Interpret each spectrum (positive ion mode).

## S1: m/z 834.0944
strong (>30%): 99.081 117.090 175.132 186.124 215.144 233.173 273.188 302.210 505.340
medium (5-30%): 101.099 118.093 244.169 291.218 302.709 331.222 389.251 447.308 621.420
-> Small ions: 99.081 C6H11O+. Formula: undetermined. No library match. It comes off at 534 s.

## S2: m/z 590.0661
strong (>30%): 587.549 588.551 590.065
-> Reads as inorganic or metal-containing ion. A better scan would help confirm this. Confidence 0.78. It comes off at 547 s.

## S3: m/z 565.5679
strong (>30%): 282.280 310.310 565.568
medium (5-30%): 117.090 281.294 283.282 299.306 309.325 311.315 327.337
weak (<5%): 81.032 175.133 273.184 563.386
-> [M+H]+ of C36H72N2O2; probably N-[2-(hexadecanoylamino)ethyl]octadecanamide, CCCCCCCCCCCCCCCCCC(=O)NCCNC(=O)CCCCCCCCCCCCCCC or a near isomer. Confidence 0.72. It comes off at 537 s.
Assigned peaks: 117.090 = C6H13O2+ | 281.294 = C18H37N2+ | 299.306 = C18H39N2O+ | 309.325 = C20H41N2+ | 310.310 = C20H40NO+ | 327.337 = C20H43N2O+ | 565.568 = C36H73N2O2+ (precursor)
Possible structures for C36H72N2O2 [M+H]+ (probability): N-[2-(hexadecanoylamino)ethyl]octadecanamide, CCCCCCCCCCCCCCCCCC(=O)NCCNC(=O)CCCCCCCCCCCCCCC (0.72) | not listed (0.28)

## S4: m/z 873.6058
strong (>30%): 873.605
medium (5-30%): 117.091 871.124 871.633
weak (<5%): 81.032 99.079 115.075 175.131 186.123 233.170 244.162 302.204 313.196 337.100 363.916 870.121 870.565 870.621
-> Small ions: 117.091 C6H13O2+, 115.075 C6H11O2+. Formula: undetermined. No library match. It comes off at 545 s.

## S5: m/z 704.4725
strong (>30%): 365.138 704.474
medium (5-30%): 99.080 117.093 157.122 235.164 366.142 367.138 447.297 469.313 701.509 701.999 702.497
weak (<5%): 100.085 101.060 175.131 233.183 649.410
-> Small ions: 157.122 C9H17O2+, 101.060 C5H9O2+. Formula: undetermined. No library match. It comes off at 538 s.

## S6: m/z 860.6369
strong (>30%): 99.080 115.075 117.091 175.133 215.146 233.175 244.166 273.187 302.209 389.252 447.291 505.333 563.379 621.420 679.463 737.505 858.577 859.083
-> Small ions: 117.091 C6H13O2+. Formula: undetermined. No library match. It comes off at 550 s.

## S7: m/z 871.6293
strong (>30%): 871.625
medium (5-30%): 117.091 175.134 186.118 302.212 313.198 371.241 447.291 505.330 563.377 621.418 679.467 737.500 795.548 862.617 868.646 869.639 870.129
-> Small ions: 117.091 C6H13O2+. Formula: undetermined. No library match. It comes off at 546 s.

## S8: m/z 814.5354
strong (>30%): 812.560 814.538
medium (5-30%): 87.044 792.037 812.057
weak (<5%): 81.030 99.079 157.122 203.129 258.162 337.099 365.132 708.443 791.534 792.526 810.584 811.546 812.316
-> Small ions: 157.122 C9H17O2+, 87.044 C4H7O2+. Formula: undetermined. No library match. It comes off at 543 s.

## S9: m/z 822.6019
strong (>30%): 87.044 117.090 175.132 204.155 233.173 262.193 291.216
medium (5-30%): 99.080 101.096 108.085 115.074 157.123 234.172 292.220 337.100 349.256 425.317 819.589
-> Small ions: 101.096 C6H13O+, 99.080 C6H11O+, 87.044 C4H7O2+. Formula: undetermined. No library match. It comes off at 538 s.

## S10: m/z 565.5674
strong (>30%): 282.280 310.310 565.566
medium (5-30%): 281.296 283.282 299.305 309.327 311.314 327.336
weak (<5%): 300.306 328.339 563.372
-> [M+H]+ of C36H72N2O2; probably N-[2-(hexadecanoylamino)ethyl]octadecanamide, CCCCCCCCCCCCCCCCCC(=O)NCCNC(=O)CCCCCCCCCCCCCCC or a near isomer. Confidence 0.73. It comes off at 540 s.
Assigned peaks: 281.296 = C18H37N2+ | 282.280 = C18H36NO+ | 299.305 = C18H39N2O+ | 309.327 = C20H41N2+ | 310.310 = C20H40NO+ | 327.336 = C20H43N2O+ | 565.566 = C36H73N2O2+ (precursor)
Possible structures for C36H72N2O2 [M+H]+ (probability): N-[2-(hexadecanoylamino)ethyl]octadecanamide, CCCCCCCCCCCCCCCCCC(=O)NCCNC(=O)CCCCCCCCCCCCCCC (0.73) | not listed (0.27)

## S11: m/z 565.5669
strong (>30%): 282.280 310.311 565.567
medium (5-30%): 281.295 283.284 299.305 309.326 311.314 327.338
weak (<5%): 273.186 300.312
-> The ion is C36H73N2O2+. A better scan would help confirm this. It comes off at 539 s.

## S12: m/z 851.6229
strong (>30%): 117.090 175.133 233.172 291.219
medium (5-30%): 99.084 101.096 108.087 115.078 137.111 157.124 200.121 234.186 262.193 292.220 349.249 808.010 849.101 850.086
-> Small ions: 101.096 C6H13O+. Formula: undetermined. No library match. It comes off at 547 s.

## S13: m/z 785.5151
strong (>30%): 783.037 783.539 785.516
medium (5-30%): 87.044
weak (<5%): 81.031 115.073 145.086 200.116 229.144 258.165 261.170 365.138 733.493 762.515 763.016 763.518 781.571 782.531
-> Small ions: 145.086 C7H13O3+, 87.044 C4H7O2+. Formula: undetermined. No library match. It comes off at 533 s.

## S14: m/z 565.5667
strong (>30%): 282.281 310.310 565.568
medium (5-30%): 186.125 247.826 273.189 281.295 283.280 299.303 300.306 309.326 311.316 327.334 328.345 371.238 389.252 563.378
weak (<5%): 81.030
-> [M+H]+ of C36H72N2O2; probably N-[2-(hexadecanoylamino)ethyl]octadecanamide, CCCCCCCCCCCCCCCCCC(=O)NCCNC(=O)CCCCCCCCCCCCCCC or a near isomer. A better scan would help confirm this. Confidence 0.71. It comes off at 536 s.
Assigned peaks: 281.295 = C18H37N2+ | 299.303 = C18H39N2O+ | 309.326 = C20H41N2+ | 310.310 = C20H40NO+ | 327.334 = C20H43N2O+ | 565.568 = C36H73N2O2+ (precursor)
Possible structures for C36H72N2O2 [M+H]+ (probability): N-[2-(hexadecanoylamino)ethyl]octadecanamide, CCCCCCCCCCCCCCCCCC(=O)NCCNC(=O)CCCCCCCCCCCCCCC (0.71) | not listed (0.29)

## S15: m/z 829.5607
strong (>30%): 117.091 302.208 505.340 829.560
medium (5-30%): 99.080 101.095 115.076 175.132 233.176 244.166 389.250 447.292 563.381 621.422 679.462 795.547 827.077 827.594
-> Small ions: 117.091 C6H13O2+, 115.076 C6H11O2+, 99.080 C6H11O+. Formula: undetermined. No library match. It comes off at 540 s.

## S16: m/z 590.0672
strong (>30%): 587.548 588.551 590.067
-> Reads as inorganic or metal-containing ion. A better scan would help confirm this. Confidence 0.78. It comes off at 547 s.

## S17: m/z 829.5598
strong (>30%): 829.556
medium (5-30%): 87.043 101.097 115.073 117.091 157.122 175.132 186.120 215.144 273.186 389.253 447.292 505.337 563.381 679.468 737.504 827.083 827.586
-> Small ions: 157.122 C9H17O2+, 117.091 C6H13O2+, 87.043 C4H7O2+. Formula: undetermined. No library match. It comes off at 541 s.

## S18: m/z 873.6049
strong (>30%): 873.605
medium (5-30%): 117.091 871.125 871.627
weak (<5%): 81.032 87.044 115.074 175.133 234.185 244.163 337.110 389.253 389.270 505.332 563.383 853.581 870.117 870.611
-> Small ions: 117.091 C6H13O2+, 87.044 C4H7O2+. Formula: undetermined. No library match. It comes off at 545 s.

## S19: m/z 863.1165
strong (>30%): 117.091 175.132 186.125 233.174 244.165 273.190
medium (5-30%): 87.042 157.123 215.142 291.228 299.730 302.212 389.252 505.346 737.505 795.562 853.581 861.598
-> Formula: undetermined. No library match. It comes off at 546 s.

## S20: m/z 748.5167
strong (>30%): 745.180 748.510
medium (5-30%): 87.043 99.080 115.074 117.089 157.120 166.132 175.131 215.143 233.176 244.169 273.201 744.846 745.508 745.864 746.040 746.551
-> Small ions: 99.080 C6H11O+, 87.043 C4H7O2+. Formula: undetermined. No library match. It comes off at 546 s.

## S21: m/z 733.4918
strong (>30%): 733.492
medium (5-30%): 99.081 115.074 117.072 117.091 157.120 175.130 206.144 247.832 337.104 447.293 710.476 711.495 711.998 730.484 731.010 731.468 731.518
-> Small ions: 117.091 C6H13O2+, 99.081 C6H11O+. Formula: undetermined. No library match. It comes off at 547 s.

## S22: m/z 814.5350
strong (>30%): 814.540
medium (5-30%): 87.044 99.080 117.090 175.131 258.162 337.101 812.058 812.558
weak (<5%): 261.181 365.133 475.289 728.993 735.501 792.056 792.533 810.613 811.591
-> Small ions: 99.080 C6H11O+, 87.044 C4H7O2+. Formula: undetermined. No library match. It comes off at 540 s.

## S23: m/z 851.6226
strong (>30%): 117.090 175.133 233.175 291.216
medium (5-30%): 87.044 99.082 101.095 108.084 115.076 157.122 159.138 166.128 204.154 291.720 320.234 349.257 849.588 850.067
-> Small ions: 159.138 C9H19O2+, 157.122 C9H17O2+, 87.044 C4H7O2+. Formula: undetermined. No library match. It comes off at 548 s.

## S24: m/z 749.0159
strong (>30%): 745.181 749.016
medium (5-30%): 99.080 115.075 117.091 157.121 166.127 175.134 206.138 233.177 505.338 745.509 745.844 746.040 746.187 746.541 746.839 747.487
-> Small ions: 117.091 C6H13O2+, 99.080 C6H11O+. Formula: undetermined. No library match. It comes off at 545 s.

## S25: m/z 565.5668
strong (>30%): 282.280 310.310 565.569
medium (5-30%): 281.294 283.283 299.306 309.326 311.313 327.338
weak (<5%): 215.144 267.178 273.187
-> Formula candidates: C36H73N2O2+, score 0.37. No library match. It comes off at 538 s.

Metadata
Species: Homo sapiens
Instrument: maXis
Material: feces
Title: Danone fermentation study
Accession: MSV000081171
